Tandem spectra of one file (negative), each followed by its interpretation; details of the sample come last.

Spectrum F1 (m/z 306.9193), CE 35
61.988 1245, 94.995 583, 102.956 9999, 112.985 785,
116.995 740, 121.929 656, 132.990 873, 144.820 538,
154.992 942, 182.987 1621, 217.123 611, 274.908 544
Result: Likely salt cluster ion: C4O4ClF6Na2-. Estimated probability 0.94. Eluted at 509 s.

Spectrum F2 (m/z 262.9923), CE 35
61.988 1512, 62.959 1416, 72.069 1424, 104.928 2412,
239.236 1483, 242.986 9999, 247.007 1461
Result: Ion formula probably C6H3F7NaO2-. Another ion of the same compound would help confirm this. Estimated probability 0.85. Eluted at 518 s.
Peak formulas, by exact mass: 242.986: C6H2F6NaO2- loss of HF

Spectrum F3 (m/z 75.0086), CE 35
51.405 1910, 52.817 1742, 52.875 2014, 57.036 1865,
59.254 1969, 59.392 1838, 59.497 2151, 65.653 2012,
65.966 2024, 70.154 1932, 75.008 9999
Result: Ion formula probably C2H3O3-. This scan alone may not settle the call. Some main peaks are unassigned, so the spectrum may be mixed. Eluted at 493 s.

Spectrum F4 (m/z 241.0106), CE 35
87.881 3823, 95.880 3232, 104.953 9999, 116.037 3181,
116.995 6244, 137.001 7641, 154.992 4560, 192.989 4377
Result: Ion formula probably C6H4F7O2-. This scan alone may not settle the call. Estimated probability 0.86. Eluted at 515 s.
Peak formulas, by exact mass: 192.989: C5F7- loss of CH4O2; 154.992: C5F5- loss of CH4F2O2; 137.001: C5HF4- loss of CH3F3O2; 116.995: C5F3- loss of CH4F4O2

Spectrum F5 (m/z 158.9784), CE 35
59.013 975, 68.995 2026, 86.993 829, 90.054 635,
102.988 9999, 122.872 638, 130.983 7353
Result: Mass differences fit CO to 130.983. Eluted at 523 s.

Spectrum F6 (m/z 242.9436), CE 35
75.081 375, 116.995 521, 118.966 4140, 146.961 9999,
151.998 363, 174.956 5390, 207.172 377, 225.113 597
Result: Likely inorganic or metal-containing ion. This scan alone may not settle the call. Estimated probability 0.78. Eluted at 505 s.

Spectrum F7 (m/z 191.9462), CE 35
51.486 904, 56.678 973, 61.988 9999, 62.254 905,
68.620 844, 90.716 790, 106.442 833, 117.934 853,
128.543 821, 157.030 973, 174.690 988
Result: Likely inorganic or metal-containing ion. This scan alone may not settle the call. Estimated probability 0.78. Eluted at 506 s.

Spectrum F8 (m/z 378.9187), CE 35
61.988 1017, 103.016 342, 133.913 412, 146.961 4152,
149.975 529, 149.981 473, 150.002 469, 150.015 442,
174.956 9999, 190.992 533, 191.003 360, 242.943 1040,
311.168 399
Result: Likely inorganic or metal-containing ion. Estimated probability 0.80. Eluted at 504 s.

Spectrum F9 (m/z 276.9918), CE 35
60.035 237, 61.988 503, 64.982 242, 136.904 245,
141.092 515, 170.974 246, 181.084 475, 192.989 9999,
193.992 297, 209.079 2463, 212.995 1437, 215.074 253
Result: Ion C6H4F6NaO4-, likely [M-H+HCOONa]- of C5H4F6O2; structure open. Another ion of the same compound would help confirm this. Estimated probability 0.89. Eluted at 503 s.
Peak formulas, by exact mass: 212.995: C5H3F5NaO2- loss of CHFO2; 192.989: C5H2F4NaO2- loss of CH2F2O2

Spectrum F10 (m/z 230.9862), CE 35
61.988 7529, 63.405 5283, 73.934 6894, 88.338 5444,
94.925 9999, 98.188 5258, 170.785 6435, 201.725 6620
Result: Likely inorganic or metal-containing ion. This scan alone may not settle the call. Estimated probability 0.78. Eluted at 524 s.

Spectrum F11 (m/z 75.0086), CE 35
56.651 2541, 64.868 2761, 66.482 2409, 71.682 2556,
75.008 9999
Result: Ion formula probably C2H3O3-. This scan alone may not settle the call. Some main peaks are unassigned, so the spectrum may be mixed. Eluted at 499 s.

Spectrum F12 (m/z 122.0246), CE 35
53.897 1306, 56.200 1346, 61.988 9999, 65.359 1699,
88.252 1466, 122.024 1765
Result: Ion formula probably C6H4NO2-. This scan alone may not settle the call. Some main peaks are unassigned, so the spectrum may be mixed. Eluted at 506 s.

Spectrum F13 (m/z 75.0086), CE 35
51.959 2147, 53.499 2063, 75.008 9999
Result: Ion formula probably C2H3O3-. This scan alone may not settle the call. Eluted at 504 s.

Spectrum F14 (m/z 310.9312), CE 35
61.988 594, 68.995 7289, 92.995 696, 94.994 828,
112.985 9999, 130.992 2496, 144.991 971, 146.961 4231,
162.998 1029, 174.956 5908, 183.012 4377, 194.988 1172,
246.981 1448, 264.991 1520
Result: Likely inorganic or metal-containing ion. This scan alone may not settle the call. Estimated probability 0.78. The spectrum may be mixed. Eluted at 525 s.

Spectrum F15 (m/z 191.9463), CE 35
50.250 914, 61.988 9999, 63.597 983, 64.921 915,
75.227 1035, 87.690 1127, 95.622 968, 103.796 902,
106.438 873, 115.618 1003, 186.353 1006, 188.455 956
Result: Likely inorganic or metal-containing ion. This scan alone may not settle the call. Estimated probability 0.78. Eluted at 495 s.

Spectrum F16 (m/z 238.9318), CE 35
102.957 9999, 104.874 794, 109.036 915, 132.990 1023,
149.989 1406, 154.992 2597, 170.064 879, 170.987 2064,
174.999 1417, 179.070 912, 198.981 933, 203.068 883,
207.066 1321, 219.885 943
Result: Likely salt cluster ion: C3H3O6ClNa3-. This scan alone may not settle the call. Estimated probability 0.93. The spectrum may be mixed. Eluted at 520 s.

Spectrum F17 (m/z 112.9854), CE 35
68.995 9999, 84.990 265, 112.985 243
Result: [M-H]- of C2HF3O2, probably Trifluoroacetic acid, O=C(O)C(F)(F)F. Likely class: Carboxylic acids and derivatives. Estimated probability 0.81. Eluted at 503 s.
Chance of each structure for C2HF3O2 [M-H]-: Trifluoroacetic acid, O=C(O)C(F)(F)F, p=0.81; other, p=0.19
Peak formulas, by exact mass: 112.985: precursor; 68.995: CF3- loss of CO2

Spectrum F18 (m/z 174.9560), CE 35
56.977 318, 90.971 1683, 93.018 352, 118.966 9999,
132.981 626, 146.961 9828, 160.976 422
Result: Likely calcium adduct ion: CaC3H3O6-. Estimated probability 0.89. Eluted at 524 s.

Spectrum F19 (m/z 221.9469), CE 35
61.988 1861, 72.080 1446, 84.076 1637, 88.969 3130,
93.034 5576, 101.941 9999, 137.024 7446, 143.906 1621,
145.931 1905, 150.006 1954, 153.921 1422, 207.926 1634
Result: Likely metal adduct ion. Estimated probability 0.56. The spectrum may be mixed. Eluted at 494 s.

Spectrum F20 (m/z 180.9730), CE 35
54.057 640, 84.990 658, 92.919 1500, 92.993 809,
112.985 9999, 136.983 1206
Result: [M-H+HCOONa]- of C2HF3O2, probably Trifluoroacetic acid, O=C(O)C(F)(F)F. Another ion of the same compound would help confirm this. Estimated probability 0.73. Eluted at 510 s.
Peak formulas, by exact mass: 136.983: C2HF3NaO2- loss of CO2; 112.985: C2F3O2- loss of CHNaO2; 84.990: CF3O- loss of C2HNaO3

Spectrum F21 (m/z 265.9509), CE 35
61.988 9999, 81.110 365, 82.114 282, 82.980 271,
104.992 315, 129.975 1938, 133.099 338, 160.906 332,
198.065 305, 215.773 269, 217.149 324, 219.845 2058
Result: Likely salt cluster ion: C3H3NO9Na3-. Estimated probability 0.97. Eluted at 497 s.

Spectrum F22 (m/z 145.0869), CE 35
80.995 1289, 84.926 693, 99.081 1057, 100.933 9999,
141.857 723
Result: Ion formula probably C7H13O3-. Some main peaks are unassigned, so the spectrum may be mixed. The spectrum may be mixed. Eluted at 508 s.

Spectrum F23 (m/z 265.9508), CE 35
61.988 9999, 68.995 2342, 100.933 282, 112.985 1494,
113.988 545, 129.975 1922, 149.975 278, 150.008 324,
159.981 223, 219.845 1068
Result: Likely salt cluster ion: C3H3NO9Na3-. Estimated probability 0.97. Eluted at 526 s.

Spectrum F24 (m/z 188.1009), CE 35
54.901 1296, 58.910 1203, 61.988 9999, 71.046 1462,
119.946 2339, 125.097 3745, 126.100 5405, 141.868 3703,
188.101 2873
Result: Ion formula probably C9H15O4-. The selected precursor is its M+1 isotope peak. Eluted at 504 s.

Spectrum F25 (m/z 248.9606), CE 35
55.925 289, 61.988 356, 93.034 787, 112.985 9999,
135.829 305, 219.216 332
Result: Likely inorganic or metal-containing ion. Estimated probability 0.65. Eluted at 503 s.

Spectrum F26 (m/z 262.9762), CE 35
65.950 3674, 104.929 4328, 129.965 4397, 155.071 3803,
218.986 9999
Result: Likely inorganic or metal-containing ion. Estimated probability 0.65. Eluted at 502 s.

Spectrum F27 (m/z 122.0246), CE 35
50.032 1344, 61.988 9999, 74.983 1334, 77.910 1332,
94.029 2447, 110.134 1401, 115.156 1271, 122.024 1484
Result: Ion formula probably C6H4NO2-. This scan alone may not settle the call. Some main peaks are unassigned, so the spectrum may be mixed. Eluted at 497 s.

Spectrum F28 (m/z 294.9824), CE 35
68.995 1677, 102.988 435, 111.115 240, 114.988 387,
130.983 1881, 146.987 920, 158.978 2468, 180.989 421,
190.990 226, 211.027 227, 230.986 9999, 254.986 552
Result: Likely inorganic or metal-containing ion. Estimated probability 0.80. Eluted at 520 s.

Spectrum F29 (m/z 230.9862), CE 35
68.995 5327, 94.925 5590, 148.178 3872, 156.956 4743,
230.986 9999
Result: Likely inorganic or metal-containing ion. This scan alone may not settle the call. Estimated probability 0.78. Eluted at 518 s.

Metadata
Organism or sample type: Vibrio cholerae
MS platform: Thermo Fusion Orbitrap
Sample: material: bacterial cells; strain: N16961 background; method: rp neg; sample source: Bacterial origin; factor: mutanat
Project: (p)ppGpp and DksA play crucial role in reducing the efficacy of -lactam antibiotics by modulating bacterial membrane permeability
